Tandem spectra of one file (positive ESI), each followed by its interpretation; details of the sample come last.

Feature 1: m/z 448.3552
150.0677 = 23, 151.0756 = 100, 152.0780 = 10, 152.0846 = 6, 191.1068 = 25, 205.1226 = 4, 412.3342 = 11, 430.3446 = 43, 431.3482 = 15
Mass differences fit H2O to 430.3446, 2 H2O to 412.3342. By mass alone: 151.0756 C9H11O2+. Candidate ion formulas, none certain: C24H51NO4P+ 0.46; C26H46N3O3+ 0.09. Elutes at 373 s.

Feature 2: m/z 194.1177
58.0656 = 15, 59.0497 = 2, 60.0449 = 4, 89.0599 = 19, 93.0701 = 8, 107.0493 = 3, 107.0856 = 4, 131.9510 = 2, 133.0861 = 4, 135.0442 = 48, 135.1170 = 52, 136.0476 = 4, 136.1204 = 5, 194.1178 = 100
Ion formula probably C11H16NO2+. (p = 0.80). Elutes at 376 s.
Fragment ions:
194.1178: precursor
135.1170: C10H15+ loss of CHNO2
135.0442: C8H7O2+ loss of C3H9N
107.0856: C8H11+ loss of C3H5NO2
107.0493: C7H7O+ loss of C4H9NO
93.0701: C7H9+
60.0449: C2H6NO+
59.0497: C3H7O+
58.0656: C3H8N+
Structure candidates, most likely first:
(3-carboxyphenyl)methyl-trimethylazanium, C[N+](C)(C)Cc1cccc(C(=O)O)c1 as [M]+, p=30%
(4-carboxyphenyl)methyl-trimethylazanium, C[N+](C)(C)Cc1ccc(C(=O)O)cc1 as [M]+, p=17%
1,3-Benzodioxolylbutanamine, CCC(N)Cc1ccc2c(c1)OCO2 as [M+H]+, p=7%
not listed, p=46%

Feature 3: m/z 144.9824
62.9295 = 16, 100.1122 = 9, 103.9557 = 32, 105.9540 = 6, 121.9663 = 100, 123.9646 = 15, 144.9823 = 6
Likely inorganic or metal-containing ion. (p = 0.80). Elutes at 375 s.

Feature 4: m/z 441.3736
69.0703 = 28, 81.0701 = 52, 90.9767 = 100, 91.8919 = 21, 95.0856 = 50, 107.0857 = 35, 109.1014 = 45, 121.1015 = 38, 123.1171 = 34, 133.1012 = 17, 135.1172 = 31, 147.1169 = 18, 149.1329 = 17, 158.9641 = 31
Likely formula C30H48O2 ([M+H]+, ion C30H49O2+). Class: Prenol lipids. (p = 0.86). Elutes at 383 s.
Fragment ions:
149.1329: C11H17+
147.1169: C11H15+
135.1172: C10H15+
133.1012: C10H13+
123.1171: C9H15+
121.1015: C9H13+
109.1014: C8H13+
107.0857: C8H11+
95.0856: C7H11+
81.0701: C6H9+
69.0703: C5H9+
Structure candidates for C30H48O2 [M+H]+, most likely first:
11-oxo-alpha-amyrin, CC1CCC2(C)CCC3(C)C(=CC(=O)C4C5(C)CCC(O)C(C)(C)C5CCC43C)C2C1C, p=7%
CC(C)=CCCC(C)=CCCC(C)=CCCC=C(C)CCC=C(C)CCC=C(C)C(=O)O, p=5%
not listed, p=88%

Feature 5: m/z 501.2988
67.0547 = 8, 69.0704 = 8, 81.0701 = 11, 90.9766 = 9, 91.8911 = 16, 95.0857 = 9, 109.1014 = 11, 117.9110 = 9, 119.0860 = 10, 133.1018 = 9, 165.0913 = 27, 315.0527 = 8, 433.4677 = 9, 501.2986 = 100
Likely formula C31H42O4 ([M+Na]+, ion C31H42NaO4+). Another ion of the same compound would help confirm this. (p = 0.77). Elutes at 386 s.
Fragment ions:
501.2986: precursor
165.0913: C10H13O2+
133.1018: C10H13+
119.0860: C9H11+
109.1014: C8H13+
95.0857: C7H11+
81.0701: C6H9+
69.0704: C5H9+
67.0547: C5H7+

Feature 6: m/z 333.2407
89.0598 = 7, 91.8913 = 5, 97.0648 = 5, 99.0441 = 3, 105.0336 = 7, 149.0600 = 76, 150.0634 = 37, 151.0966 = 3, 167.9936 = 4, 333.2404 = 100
Composition C19H34NaO3+; not identified further. Another ion of the same compound would help confirm this. Elutes at 384 s.

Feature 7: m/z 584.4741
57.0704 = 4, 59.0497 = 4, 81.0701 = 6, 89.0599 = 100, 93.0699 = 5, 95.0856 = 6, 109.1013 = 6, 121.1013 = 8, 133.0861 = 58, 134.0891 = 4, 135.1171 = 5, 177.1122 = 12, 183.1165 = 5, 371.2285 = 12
[M+NH4]+ of C30H62O9; a weak lead is CCCCCCCCCCCCCCOCCOCCOCCOCCOCCOCCOCCOCCO or something close to it. Class: Organooxygen compounds. (p = 0.56). Elutes at 382 s.
Fragment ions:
371.2285: C16H35O9+
183.1165: C14H15+
177.1122: C8H17O4+
135.1171: C10H15+
133.0861: C6H13O3+
121.1013: C9H13+
109.1013: C8H13+
95.0856: C7H11+
93.0699: C7H9+
89.0599: C4H9O2+
81.0701: C6H9+
59.0497: C3H7O+
57.0704: C4H9+
Structure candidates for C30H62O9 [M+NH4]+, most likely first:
CCCCCCCCCCCCCCOCCOCCOCCOCCOCCOCCOCCOCCO, p=56%
not listed, p=44%

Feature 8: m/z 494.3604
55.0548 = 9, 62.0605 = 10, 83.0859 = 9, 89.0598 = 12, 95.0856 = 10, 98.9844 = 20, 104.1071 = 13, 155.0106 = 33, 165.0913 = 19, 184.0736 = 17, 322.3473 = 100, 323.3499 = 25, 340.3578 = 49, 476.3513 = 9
A weak lead: LPE O-20:1, C25H52NO6P, [M+H]+. (p = 0.76). Elutes at 376 s.
Fragment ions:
476.3513: C25H51NO5P+ loss of H2O
340.3578: C22H46NO+
322.3473: C22H44N+
184.0736: C5H15NO4P+
165.0913: C10H13O2+
155.0106: C3H8O5P+
104.1071: C5H14NO+
98.9844: H4O4P+
95.0856: C7H11+
83.0859: C6H11+
62.0605: C2H8NO+
55.0548: C4H7+

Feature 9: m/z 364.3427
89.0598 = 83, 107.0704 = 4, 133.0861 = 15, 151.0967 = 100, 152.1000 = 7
[M+NH4]+ of C20H42O4; a weak lead is 2-[2-(2-tetradecoxyethoxy)ethoxy]ethanol, CCCCCCCCCCCCCCOCCOCCOCCO or something close to it. Class: Organooxygen compounds. (p = 0.59). Elutes at 387 s.
Fragment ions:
151.0967: C6H15O4+
107.0704: C4H11O3+
Structure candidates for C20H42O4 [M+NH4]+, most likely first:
2-[2-(2-tetradecoxyethoxy)ethoxy]ethanol, CCCCCCCCCCCCCCOCCOCCOCCO, p=59%
not listed, p=41%

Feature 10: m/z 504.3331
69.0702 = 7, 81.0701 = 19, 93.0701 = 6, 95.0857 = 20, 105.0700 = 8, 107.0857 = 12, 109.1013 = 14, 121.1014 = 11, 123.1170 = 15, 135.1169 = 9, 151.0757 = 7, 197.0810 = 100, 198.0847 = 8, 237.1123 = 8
Likely formula C29H42O6 ([M+NH4]+, ion C29H46NO6+). (p = 0.87). Elutes at 381 s.
Fragment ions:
237.1123: C13H17O4+
197.0810: C10H13O4+
151.0757: C9H11O2+
135.1169: C10H15+
123.1170: C9H15+
121.1014: C9H13+
109.1013: C8H13+
107.0857: C8H11+
105.0700: C8H9+
95.0857: C7H11+
93.0701: C7H9+
81.0701: C6H9+
69.0702: C5H9+

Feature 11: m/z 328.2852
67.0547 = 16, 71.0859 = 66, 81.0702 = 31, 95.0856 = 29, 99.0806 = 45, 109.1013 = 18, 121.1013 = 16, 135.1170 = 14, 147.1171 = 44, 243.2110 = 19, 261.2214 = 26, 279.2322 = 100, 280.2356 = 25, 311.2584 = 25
Likely formula C19H34O3 ([M+NH4]+, ion C19H38NO3+). (p = 0.89). Elutes at 382 s.
Fragment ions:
311.2584: C19H35O3+ loss of NH3
279.2322: C18H31O2+ loss of CH7NO
261.2214: C18H29O+ loss of CH9NO2
243.2110: C18H27+ loss of CH11NO3
147.1171: C11H15+
135.1170: C10H15+
121.1013: C9H13+
109.1013: C8H13+
99.0806: C6H11O+
95.0856: C7H11+
81.0702: C6H9+
71.0859: C5H11+
67.0547: C5H7+

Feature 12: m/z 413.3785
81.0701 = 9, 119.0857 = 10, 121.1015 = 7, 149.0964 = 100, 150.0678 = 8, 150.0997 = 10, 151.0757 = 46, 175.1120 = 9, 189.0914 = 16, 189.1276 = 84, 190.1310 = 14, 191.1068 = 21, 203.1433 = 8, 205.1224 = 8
[M+H-H2O]+ of C29H50O2; a weak lead is alpha-Tocopherol, Cc1c(C)c2c(c(C)c1O)CCC(C)(CCCC(C)CCCC(C)CCCC(C)C)O2 or something close to it. (p = 0.50). Elutes at 384 s.
Fragment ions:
203.1433: C14H19O+
189.1276: C13H17O+
175.1120: C12H15O+
149.0964: C10H13O+
121.1015: C9H13+
119.0857: C9H11+
81.0701: C6H9+
Structure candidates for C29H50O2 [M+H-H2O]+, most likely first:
alpha-Tocopherol, Cc1c(C)c2c(c(C)c1O)CCC(C)(CCCC(C)CCCC(C)CCCC(C)C)O2, p=50%
not listed, p=50%

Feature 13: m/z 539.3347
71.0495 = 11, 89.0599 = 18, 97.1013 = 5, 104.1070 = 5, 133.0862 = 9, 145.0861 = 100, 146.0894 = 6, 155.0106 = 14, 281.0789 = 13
Ion formula probably C26H52O9P+. Elutes at 386 s.
Fragment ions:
281.0789: C10H18O7P+
155.0106: C3H8O5P+
145.0861: C7H13O3+
133.0862: C6H13O3+
97.1013: C7H13+
89.0599: C4H9O2+
71.0495: C4H7O+

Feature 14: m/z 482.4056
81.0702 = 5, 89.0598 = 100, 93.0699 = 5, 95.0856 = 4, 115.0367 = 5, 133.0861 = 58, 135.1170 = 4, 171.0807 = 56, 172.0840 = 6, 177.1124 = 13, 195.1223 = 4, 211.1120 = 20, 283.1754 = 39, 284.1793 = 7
Likely formula C25H52O7 ([M+NH4]+, ion C25H56NO7+). Class: Organooxygen compounds. A better scan would help confirm this. (p = 0.84). Elutes at 375 s.
Fragment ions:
283.1754: C12H27O7+
195.1223: C8H19O5+
135.1170: C10H15+
95.0856: C7H11+
93.0699: C7H9+
81.0702: C6H9+
Structure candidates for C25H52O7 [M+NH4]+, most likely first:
CCCCCCCCCCCCCOCCOCCOCCOCCOCCOCCO, p=22%
CCCCCCCCCCCC(C)OCCOCCOCCOCCOCCOCCO (in silico), p=6%
not listed, p=72%

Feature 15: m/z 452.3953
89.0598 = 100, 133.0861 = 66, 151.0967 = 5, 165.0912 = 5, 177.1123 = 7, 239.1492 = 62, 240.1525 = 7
Likely CCCCCCCCCCCCCCOCCOCCOCCOCCOCCO or a close isomer (C24H50O6, [M+NH4]+). (p = 0.74). Elutes at 385 s.
Fragment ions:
239.1492: C10H23O6+
165.0912: C10H13O2+
151.0967: C6H15O4+
Structure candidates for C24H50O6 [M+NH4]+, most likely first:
CCCCCCCCCCCCCCOCCOCCOCCOCCOCCO, p=74%
not listed, p=26%

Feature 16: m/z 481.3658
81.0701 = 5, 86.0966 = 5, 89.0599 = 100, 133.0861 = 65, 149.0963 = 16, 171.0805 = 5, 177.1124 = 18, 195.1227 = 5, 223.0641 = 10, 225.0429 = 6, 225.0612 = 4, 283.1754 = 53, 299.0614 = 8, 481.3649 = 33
Likely formula C30H50O3 ([M+Na]+, ion C30H50NaO3+). Class: Prenol lipids. Another ion of the same compound would help confirm this. (p = 0.88). Elutes at 373 s.
Fragment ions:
481.3649: precursor
171.0805: C12H11O+
149.0963: C10H13O+
81.0701: C6H9+

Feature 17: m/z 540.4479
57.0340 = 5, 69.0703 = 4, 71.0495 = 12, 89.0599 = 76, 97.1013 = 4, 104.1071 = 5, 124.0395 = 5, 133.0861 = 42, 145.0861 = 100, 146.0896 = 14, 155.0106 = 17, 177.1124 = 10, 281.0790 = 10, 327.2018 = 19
[M+NH4]+ of C28H58O8; a weak lead is CCCCCCCCCCCCCCOCCOCCOCCOCCOCCOCCOCCO or something close to it. Class: Organooxygen compounds. A better scan would help confirm this. (p = 0.57). Elutes at 384 s.
Fragment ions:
327.2018: C14H31O8+
145.0861: C7H13O3+
97.1013: C7H13+
71.0495: C4H7O+
69.0703: C5H9+
57.0340: C3H5O+
Structure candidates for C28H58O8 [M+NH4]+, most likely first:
CCCCCCCCCCCCCCOCCOCCOCCOCCOCCOCCOCCO, p=57%
not listed, p=43%

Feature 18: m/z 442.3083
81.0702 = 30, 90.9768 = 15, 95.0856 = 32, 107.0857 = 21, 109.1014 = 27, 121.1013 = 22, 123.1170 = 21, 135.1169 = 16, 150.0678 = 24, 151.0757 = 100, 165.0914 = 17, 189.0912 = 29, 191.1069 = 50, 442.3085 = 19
Candidate ion formulas, none certain: C24H45NO4P+ 0.62. The first would be C24H44NO4P as [M+H]+. If C24H45NO4P+: assigned ions: 135.1169 C10H15+, 123.1170 C9H15+, 121.1013 C9H13+, 109.1014 C8H13+, 107.0857 C8H11+, 95.0856 C7H11+, 81.0702 C6H9+. Elutes at 374 s.

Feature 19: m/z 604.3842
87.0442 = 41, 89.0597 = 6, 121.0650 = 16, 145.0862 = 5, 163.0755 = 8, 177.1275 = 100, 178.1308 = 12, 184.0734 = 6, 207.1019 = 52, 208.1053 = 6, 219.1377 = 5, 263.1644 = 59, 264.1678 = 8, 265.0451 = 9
[M+NH4]+ of C34H50O8, probably Cc1cc(CCC(=O)OCCOCCOCCOC(=O)CCc2cc(C)c(O)c(C(C)(C)C)c2)cc(C(C)(C)C)c1O. (p = 0.83). Elutes at 374 s.
Fragment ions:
263.1644: C16H23O3+
219.1377: C14H19O2+
207.1019: C12H15O3+
177.1275: C12H17O+
163.0755: C10H11O2+
145.0862: C7H13O3+
121.0650: C8H9O+
87.0442: C4H7O2+
Structure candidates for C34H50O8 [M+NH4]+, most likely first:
Cc1cc(CCC(=O)OCCOCCOCCOC(=O)CCc2cc(C)c(O)c(C(C)(C)C)c2)cc(C(C)(C)C)c1O, p=83%
not listed, p=17%

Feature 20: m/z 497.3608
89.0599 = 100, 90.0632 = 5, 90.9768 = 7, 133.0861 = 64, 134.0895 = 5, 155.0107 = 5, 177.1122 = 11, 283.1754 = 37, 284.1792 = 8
Ion formula probably C30H50NaO4+. Another ion of the same compound would help confirm this. (p = 0.67). Elutes at 382 s.

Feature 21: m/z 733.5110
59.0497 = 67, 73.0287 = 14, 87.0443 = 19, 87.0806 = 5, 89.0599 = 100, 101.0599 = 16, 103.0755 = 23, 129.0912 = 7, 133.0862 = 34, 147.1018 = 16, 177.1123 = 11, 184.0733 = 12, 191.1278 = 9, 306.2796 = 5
Ion formula probably C40H69N4O8+. Another ion of the same compound would help confirm this. (p = 0.79). Elutes at 379 s.
Fragment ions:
306.2796: C20H36NO+
191.1278: C9H19O4+
184.0733: C9H12O4+•
147.1018: C7H15O3+
129.0912: C7H13O2+
103.0755: C5H11O2+
101.0599: C5H9O2+
87.0806: C5H11O+
87.0443: C4H7O2+
73.0287: C3H5O2+
59.0497: C3H7O+

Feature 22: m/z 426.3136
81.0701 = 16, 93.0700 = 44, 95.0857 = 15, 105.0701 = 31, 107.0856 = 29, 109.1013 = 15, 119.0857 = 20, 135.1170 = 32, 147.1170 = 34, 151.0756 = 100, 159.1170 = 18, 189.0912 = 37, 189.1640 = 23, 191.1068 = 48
By mass alone: 159.1170 C12H15+, 151.0756 C9H11O2+, 147.1170 C11H15+, 135.1170 C10H15+, 119.0857 C9H11+, 109.1013 C8H13+, 107.0856 C8H11+, 105.0701 C8H9+, 95.0857 C7H11+, 93.0700 C7H9+, 81.0701 C6H9+. Candidate ion formulas, none certain: C24H45NO3P+ 0.20. Elutes at 382 s.

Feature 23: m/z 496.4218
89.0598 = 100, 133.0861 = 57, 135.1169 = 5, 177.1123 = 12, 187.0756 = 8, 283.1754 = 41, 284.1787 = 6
Likely formula C26H54O7 ([M+NH4]+, ion C26H58NO7+). (p = 0.89). Elutes at 384 s.
Fragment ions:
283.1754: C12H27O7+
135.1169: C10H15+
Structure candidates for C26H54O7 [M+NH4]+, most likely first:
3,6,9,12,15,18-Hexaoxadotriacontan-1-ol, CCCCCCCCCCCCCCOCCOCCOCCOCCOCCOCCO, p=30%
CCCCCCCCCCCCC(C)OCCOCCOCCOCCOCCOCCO (in silico), p=7%
not listed, p=63%

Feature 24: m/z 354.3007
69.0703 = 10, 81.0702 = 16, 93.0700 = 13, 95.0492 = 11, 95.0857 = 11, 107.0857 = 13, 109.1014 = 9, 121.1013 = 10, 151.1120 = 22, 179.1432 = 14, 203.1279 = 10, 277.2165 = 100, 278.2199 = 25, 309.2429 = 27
Likely formula C21H36O3 ([M+NH4]+, ion C21H40NO3+). (p = 0.71). Elutes at 373 s.
Fragment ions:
309.2429: C19H33O3+ loss of C2H7N
277.2165: C18H29O2+ loss of C3H11NO
179.1432: C12H19O+
151.1120: C10H15O+
121.1013: C9H13+
109.1014: C8H13+
107.0857: C8H11+
95.0857: C7H11+
95.0492: C6H7O+
93.0700: C7H9+
81.0702: C6H9+
69.0703: C5H9+
Structure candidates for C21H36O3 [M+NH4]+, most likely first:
CCCCCc1ccc(CCCCCCCCCCCC(=O)O)o1 (in silico), p=7%
propan-2-yl 9-(5-pentylfuran-2-yl)nonanoate, CCCCCc1ccc(CCCCCCCCC(=O)OC(C)C)o1, p=7%
not listed, p=86%

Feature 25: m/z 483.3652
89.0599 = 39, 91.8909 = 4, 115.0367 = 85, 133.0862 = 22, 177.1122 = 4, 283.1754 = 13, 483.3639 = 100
Likely formula C26H52O6 ([M+Na]+, ion C26H52NaO6+). (p = 0.80). Elutes at 379 s.
Fragment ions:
483.3639: precursor
115.0367: C3H8NaO3+

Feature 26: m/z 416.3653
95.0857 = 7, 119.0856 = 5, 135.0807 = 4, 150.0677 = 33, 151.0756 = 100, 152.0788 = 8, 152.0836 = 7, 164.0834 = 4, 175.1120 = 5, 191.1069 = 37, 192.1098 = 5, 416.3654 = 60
By mass alone: 151.0756 C9H11O2+, 119.0856 C9H11+, 95.0857 C7H11+. Elutes at 374 s.

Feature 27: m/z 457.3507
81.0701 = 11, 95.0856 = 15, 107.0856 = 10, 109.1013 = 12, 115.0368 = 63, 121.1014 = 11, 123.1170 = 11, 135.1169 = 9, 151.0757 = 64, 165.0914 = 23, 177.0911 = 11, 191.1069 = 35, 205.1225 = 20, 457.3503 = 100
By mass alone: 165.0914 C10H13O2+, 151.0757 C9H11O2+, 135.1169 C10H15+, 123.1170 C9H15+, 121.1014 C9H13+, 109.1013 C8H13+, 107.0856 C8H11+, 95.0856 C7H11+, 81.0701 C6H9+. Elutes at 373 s.

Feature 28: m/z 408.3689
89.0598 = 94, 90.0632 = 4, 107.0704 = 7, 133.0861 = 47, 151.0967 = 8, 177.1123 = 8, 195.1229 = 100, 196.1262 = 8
[M+NH4]+ of C22H46O5; a weak lead is 2-[2-[2-(2-tetradecoxyethoxy)ethoxy]ethoxy]ethanol, CCCCCCCCCCCCCCOCCOCCOCCOCCO or something close to it. (p = 0.64). Elutes at 385 s.
Fragment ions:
195.1229: C8H19O5+
151.0967: C6H15O4+
107.0704: C4H11O3+
Structure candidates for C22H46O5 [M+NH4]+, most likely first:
2-[2-[2-(2-tetradecoxyethoxy)ethoxy]ethoxy]ethanol, CCCCCCCCCCCCCCOCCOCCOCCOCCO, p=64%
not listed, p=36%

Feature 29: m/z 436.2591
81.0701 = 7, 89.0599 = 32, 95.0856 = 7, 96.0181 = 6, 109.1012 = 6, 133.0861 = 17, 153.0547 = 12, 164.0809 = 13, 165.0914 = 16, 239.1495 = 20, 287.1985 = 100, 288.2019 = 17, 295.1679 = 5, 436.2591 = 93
By mass alone: 165.0914 C10H13O2+, 153.0547 C8H9O3+, 133.0861 C6H13O3+, 109.1012 C8H13+, 95.0856 C7H11+, 89.0599 C4H9O2+, 81.0701 C6H9+. Often a marker: 133.0861 (polyethylene glycol unit), 89.0599 (polyethylene glycol unit); isomers are possible. Elutes at 384 s.

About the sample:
Species: Mus musculus
Instrument: Q Exactive
Study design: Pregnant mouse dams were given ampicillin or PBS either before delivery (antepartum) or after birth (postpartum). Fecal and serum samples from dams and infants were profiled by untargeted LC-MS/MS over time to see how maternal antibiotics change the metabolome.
Material: feces
Method: C18 positive mode DDA Q Exactive
Data set: Maternal Infant Mouse Antibiotics
Accession: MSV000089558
